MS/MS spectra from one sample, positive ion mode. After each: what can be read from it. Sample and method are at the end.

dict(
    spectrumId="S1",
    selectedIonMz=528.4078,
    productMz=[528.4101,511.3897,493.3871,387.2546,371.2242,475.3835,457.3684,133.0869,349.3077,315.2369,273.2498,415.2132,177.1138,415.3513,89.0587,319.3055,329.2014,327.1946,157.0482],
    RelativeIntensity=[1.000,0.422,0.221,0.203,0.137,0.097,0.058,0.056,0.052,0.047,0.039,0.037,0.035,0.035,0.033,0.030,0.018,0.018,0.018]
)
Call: Best ion formula, uncertain: C26H58NO9+. A better scan would help confirm this. tR 1.2 min.

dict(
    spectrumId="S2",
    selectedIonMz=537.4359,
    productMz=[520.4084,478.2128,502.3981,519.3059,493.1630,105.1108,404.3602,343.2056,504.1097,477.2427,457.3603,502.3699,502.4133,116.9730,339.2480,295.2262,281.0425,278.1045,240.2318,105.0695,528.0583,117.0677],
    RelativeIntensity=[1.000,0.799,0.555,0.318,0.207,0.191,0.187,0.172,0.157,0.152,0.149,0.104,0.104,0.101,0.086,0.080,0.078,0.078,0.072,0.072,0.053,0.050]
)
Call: Neutral losses: NH3 to 520.4084, H2O + NH3 to 502.3981. tR 1.7 min.

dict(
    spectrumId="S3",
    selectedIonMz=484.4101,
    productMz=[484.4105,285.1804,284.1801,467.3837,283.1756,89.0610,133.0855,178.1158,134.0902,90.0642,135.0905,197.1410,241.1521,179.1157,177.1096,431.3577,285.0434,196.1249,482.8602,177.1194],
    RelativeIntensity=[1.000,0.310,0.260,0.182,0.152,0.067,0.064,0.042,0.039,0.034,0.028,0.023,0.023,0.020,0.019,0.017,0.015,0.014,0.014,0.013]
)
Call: Neutral losses: NH3 to 467.3837. Fragments with one fitting formula: 89.0610 C4H9O2+. tR 2.2 min.

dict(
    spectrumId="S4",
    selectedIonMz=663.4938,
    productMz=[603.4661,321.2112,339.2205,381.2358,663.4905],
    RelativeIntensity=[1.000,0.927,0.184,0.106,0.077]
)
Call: Tentative formulas, best first: C38H67N2O7+, score 0.10. tR 2.6 min.

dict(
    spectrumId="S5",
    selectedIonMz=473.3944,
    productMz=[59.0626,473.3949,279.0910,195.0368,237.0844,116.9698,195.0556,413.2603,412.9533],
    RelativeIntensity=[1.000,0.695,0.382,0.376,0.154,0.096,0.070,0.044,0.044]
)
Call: Best ion formula, uncertain: C26H53N2O5+. Another ion of the same compound would help confirm this. Much of the strong signal is not assigned to this ion. tR 4.5 min.

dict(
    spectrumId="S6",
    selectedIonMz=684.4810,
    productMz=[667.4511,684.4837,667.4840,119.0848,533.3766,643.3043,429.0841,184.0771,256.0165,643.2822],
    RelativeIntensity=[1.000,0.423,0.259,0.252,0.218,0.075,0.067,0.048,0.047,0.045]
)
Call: Not annotated. tR 5.9 min.

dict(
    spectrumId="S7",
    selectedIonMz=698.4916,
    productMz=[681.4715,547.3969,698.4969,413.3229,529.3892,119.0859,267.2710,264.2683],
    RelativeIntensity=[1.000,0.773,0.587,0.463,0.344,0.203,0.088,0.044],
    annotation=["C42H65O7+","C33H55O6+","precursor","","C33H53O5+","C9H11+","","C18H34N+"]
)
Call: Best ion formula, uncertain: C42H68NO7+. tR 5.9 min.
Chance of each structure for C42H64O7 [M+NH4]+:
23% CCCCCCCCCCCCCCCCCC(=O)OCC(O)C1OC(c2ccc(C)c(C)c2)OC2COC(c3ccc(C)c(C)c3)OC21
77% not listed

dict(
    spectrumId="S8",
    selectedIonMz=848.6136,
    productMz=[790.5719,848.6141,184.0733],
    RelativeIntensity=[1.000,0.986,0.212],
    annotation=["C46H81NO7P+","precursor","C5H15NO4P+"]
)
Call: Best ion formula, uncertain: C49H87NO8P+. tR 6.6 min.

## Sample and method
Sample origin: Homo sapiens
Clinical group: bipolar disorder (type I)
Method: positive mode QTOF
Material: fasted plasma
Title: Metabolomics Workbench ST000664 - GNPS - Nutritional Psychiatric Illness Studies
